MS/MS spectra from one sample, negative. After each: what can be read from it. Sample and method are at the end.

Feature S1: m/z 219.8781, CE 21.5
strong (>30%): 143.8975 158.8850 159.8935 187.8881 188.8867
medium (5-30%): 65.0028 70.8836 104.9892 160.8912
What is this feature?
Reads as inorganic or metal-containing ion. (p = 0.80). RT 25.1 min.

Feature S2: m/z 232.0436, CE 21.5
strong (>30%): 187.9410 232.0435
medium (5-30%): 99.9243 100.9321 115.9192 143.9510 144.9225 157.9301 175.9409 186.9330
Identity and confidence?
Reads as inorganic or metal-containing ion. (p = 0.80) The spectrum may be mixed. RT 24.9 min.

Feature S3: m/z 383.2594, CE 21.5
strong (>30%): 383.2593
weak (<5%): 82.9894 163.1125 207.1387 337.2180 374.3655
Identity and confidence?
Best ion formula, uncertain: C25H35O3-. (p = 0.89). RT 25.0 min.
Chance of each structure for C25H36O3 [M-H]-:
- CCOC(c1cc(C)cc(C(C)(C)C)c1O)c1cc(C)cc(C(C)(C)C)c1O (0.19)
- CCCCCCCc1cc(OC(C)=O)c2c(c1)OC(C)(C)C1CC=C(C)CC21 (0.04)
- other (0.77)
Peak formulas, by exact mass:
- 163.1125 C11H15O-
- 207.1387 C13H19O2- (C12H16O lost)
- 337.2180 C23H29O2- (C2H6O lost)
- 383.2593 precursor

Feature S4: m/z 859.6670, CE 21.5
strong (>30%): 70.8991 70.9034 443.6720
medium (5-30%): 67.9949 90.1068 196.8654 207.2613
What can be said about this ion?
Best ion formula, uncertain: C52H91O9-. This scan alone may not settle the call. Much of the strong signal is not assigned to this ion. RT 24.9 min.

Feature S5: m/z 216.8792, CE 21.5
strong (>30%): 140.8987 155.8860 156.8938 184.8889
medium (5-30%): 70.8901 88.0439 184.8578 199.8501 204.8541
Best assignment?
Reads as inorganic or metal-containing ion. (p = 0.80). RT 24.9 min.

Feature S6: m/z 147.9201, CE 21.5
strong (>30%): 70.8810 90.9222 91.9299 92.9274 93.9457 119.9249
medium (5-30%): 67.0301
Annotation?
Reads as inorganic or metal-containing ion. (p = 0.80). RT 24.9 min.

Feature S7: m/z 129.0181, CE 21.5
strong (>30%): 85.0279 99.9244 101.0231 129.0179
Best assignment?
Reads as inorganic or metal-containing ion. This scan alone may not settle the call. (p = 0.78) The spectrum may be mixed. RT 24.8 min.

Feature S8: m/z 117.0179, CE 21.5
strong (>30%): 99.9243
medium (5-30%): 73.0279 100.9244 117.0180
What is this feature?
Reads as inorganic or metal-containing ion. (p = 0.80) The spectrum may be mixed. RT 25.1 min.

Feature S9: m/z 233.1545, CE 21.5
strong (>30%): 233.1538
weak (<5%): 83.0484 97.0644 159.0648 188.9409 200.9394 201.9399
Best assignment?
Reads as inorganic or metal-containing ion. This scan alone may not settle the call. (p = 0.78). RT 24.8 min.

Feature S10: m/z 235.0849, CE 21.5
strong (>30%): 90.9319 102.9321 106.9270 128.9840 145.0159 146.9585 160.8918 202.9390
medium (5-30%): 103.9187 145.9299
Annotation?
Reads as inorganic or metal-containing ion. This scan alone may not settle the call. (p = 0.78). RT 24.9 min.

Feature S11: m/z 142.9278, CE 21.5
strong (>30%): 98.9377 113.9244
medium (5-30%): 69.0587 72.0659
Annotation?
Reads as inorganic or metal-containing ion. (p = 0.65) The spectrum may be mixed. RT 25.0 min.

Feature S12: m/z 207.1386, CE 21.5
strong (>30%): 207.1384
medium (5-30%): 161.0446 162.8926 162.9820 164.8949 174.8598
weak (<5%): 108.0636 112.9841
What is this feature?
Best ion formula, uncertain: C13H19O2-. May be an in-source fragment. The spectrum may be mixed. RT 24.9 min.

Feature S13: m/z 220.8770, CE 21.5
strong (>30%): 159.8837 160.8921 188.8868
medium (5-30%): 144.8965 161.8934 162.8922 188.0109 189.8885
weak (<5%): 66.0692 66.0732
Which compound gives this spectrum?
Reads as inorganic or metal-containing ion. (p = 0.80). RT 24.9 min.

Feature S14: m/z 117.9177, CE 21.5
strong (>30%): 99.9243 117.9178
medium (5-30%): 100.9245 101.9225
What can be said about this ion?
Reads as inorganic or metal-containing ion. This scan alone may not settle the call. (p = 0.78) The spectrum may be mixed. RT 25.1 min.

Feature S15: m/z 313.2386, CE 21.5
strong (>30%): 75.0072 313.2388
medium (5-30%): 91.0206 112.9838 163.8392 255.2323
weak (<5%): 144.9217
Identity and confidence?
C18H33O4-; most likely C18H34O4 as [M-H]-. No structure assigned. Much of the strong signal is not assigned to this ion. RT 25.0 min.

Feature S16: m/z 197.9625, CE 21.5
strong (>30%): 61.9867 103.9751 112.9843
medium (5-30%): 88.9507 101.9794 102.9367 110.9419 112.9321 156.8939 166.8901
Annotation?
Reads as inorganic or metal-containing ion. (p = 0.80). RT 25.0 min.

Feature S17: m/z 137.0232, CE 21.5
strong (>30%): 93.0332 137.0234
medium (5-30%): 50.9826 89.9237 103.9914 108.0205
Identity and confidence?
Precursor loses CO2 to 93.0332. No formula scored well. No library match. RT 24.9 min.

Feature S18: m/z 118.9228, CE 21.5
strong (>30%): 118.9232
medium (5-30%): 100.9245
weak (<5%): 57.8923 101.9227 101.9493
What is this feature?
Reads as inorganic or metal-containing ion. (p = 0.65) The spectrum may be mixed. RT 24.9 min.

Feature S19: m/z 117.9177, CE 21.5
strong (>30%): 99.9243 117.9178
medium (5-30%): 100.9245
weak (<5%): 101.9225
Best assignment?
Reads as inorganic or metal-containing ion. This scan alone may not settle the call. (p = 0.78) The spectrum may be mixed. RT 24.9 min.

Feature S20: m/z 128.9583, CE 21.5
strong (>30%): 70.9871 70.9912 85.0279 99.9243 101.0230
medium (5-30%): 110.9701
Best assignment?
Reads as inorganic or metal-containing ion. This scan alone may not settle the call. (p = 0.78) The spectrum may be mixed. RT 24.9 min.

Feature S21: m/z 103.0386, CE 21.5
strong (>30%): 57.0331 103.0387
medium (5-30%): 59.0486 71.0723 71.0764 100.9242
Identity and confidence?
Precursor loses CO2 to 59.0486, CH2O2 to 57.0331. No formula scored well. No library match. RT 25.0 min.

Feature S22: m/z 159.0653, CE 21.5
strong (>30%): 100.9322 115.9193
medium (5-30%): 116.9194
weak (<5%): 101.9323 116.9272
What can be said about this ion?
Reads as inorganic or metal-containing ion. (p = 0.80) The spectrum may be mixed. RT 24.8 min.

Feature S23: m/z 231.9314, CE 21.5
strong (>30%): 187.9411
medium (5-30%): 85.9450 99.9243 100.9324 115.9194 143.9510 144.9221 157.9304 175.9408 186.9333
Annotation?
Reads as inorganic or metal-containing ion. (p = 0.80). RT 24.8 min.

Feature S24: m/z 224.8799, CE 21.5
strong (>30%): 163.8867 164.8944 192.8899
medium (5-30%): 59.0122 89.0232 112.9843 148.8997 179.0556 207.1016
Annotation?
Reads as inorganic or metal-containing ion. (p = 0.80) The spectrum may be mixed. RT 24.9 min.

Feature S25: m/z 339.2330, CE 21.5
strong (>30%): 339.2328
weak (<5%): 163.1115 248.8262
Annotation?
[M-H]- of C23H32O2, probably 2,2`-Methylenebis(6-tert-butyl-p-cresol), Cc1cc(Cc2cc(C)cc(C(C)(C)C)c2O)c(O)c(C(C)(C)C)c1. RT 24.9 min.

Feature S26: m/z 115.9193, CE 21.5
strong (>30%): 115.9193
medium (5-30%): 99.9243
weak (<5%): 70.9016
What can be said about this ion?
Reads as inorganic or metal-containing ion. This scan alone may not settle the call. (p = 0.78). RT 25.1 min.

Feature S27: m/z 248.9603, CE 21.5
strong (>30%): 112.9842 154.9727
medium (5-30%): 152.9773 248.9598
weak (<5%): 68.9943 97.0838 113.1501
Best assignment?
Reads as inorganic or metal-containing ion. (p = 0.80). RT 24.8 min.

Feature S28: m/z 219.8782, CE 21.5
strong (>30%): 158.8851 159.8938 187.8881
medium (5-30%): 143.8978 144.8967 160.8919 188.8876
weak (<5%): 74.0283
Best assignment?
Reads as inorganic or metal-containing ion. (p = 0.80). RT 24.9 min.

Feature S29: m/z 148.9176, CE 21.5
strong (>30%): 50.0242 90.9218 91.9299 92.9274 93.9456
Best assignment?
Reads as inorganic or metal-containing ion. (p = 0.80). RT 25.0 min.

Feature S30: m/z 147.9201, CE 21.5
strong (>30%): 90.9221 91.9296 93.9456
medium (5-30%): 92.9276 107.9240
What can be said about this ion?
Reads as inorganic or metal-containing ion. (p = 0.80). RT 25.1 min.

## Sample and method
Source: Solanum lycopersicum
Acquired on: Thermo Q Exactive Plus Orbitrap
Run details: strain: Moneymaker; extract: isopropanol/chloroform/methanol lipid extraction; treatment: hypoxia (48 h waterlogging); method: C30 reversed phase, negative mode; material: roots; chromatography: Reversed phase; Thermo Accucore C30 (150 x 2.1mm,2.6um)
Study: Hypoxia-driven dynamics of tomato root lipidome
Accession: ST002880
